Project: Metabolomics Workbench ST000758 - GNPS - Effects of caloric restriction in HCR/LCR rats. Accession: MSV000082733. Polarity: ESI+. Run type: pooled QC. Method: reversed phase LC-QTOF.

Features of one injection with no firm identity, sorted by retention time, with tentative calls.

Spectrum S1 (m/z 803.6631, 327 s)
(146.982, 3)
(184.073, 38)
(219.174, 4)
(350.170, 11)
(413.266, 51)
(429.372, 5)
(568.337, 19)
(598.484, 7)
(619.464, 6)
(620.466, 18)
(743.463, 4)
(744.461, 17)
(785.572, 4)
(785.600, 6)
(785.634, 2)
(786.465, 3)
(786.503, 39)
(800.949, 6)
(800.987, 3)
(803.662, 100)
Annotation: Best ion formula, uncertain: C45H92N2O7P+. Confidence 0.52.

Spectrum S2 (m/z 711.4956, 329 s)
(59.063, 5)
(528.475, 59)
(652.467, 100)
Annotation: Best ion formula, uncertain: C42H67N2O7+. Another ion of the same compound would help confirm this. Confidence 0.60.

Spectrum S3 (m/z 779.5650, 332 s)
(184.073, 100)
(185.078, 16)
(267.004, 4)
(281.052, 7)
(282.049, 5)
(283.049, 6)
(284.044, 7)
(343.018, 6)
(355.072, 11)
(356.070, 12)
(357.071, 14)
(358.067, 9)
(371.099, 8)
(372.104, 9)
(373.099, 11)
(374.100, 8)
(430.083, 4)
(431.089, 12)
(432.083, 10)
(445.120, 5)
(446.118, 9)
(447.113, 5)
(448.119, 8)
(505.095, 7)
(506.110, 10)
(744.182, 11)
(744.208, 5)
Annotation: Probably SM 39:6;O3, C44H79N2O7P, as [M+H]+. Confidence 0.73.

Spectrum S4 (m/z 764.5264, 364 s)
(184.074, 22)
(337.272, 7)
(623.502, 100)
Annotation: Ion formula C43H75NO8P+; adduct and structure open.

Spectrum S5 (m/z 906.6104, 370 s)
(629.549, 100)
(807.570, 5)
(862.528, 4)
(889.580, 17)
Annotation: Tentatively the lipid PI 38:3 (C47H85O13P, [M+NH4]+). Confidence 0.50.

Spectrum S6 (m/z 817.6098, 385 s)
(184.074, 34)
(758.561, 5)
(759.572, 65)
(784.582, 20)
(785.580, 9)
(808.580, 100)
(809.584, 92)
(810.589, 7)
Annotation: Best ion formula, uncertain: C44H86N2O9P+.

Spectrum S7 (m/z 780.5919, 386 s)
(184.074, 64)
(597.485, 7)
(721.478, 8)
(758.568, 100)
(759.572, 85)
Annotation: Best ion formula, uncertain: C42H84N3NaO6P+. Another ion of the same compound would help confirm this.

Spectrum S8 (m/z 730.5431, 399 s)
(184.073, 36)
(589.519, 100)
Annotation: Best ion formula, uncertain: C40H77NO8P+. Class: Glycerophospholipids. Confidence 0.87.

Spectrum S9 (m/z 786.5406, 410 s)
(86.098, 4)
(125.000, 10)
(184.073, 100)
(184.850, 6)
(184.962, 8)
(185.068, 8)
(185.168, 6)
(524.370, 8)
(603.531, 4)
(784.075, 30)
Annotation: Tentatively the lipid PC O-38:9 (C46H76NO7P, [M+H]+). Confidence 0.60.

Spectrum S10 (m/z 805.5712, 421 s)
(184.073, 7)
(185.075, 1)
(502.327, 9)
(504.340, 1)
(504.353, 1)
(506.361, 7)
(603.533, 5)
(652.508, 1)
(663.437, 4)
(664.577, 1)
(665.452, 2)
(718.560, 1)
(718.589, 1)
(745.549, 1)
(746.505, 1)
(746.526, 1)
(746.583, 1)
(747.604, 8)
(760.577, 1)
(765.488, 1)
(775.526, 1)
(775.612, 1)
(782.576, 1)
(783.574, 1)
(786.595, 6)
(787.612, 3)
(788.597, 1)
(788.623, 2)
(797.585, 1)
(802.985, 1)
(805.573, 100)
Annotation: Best ion formula, uncertain: C42H82N2O10P+. Another ion of the same compound would help confirm this. Confidence 0.55.

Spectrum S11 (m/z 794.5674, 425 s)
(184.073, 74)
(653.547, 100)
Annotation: Best ion formula, uncertain: C45H81NO8P+.

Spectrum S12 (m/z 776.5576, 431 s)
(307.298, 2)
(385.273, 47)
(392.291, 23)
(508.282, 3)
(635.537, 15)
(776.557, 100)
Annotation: Tentatively the lipid PE O-40:7 (C45H78NO7P, [M+H]+). Confidence 0.51.

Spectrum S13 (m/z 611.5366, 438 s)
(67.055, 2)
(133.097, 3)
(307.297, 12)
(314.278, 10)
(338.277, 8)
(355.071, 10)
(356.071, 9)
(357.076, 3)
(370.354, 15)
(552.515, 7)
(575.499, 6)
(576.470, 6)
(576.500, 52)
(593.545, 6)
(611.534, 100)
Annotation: Precursor loses H2O + NH3 to 576.500. By mass alone: 133.097 C5H13N2O2+.

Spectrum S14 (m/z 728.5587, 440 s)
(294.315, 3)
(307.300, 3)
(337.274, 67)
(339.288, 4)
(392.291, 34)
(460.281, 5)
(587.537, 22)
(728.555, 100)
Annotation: Tentatively the lipid PE O-36:3 (C41H78NO7P, [M+H]+). Confidence 0.52.

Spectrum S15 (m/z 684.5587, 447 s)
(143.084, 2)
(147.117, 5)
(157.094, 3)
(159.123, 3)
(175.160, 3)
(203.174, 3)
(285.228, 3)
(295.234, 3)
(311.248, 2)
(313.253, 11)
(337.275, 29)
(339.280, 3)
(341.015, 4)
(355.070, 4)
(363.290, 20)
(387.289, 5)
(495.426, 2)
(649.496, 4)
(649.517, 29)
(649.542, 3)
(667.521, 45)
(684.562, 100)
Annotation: Ion formula C43H74NO5+; adduct and structure open. Confidence 0.96.

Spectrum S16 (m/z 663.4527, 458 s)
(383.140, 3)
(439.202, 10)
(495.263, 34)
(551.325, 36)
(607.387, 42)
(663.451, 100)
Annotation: Best ion formula, uncertain: C42H64O4P+. Another ion of the same compound would help confirm this.
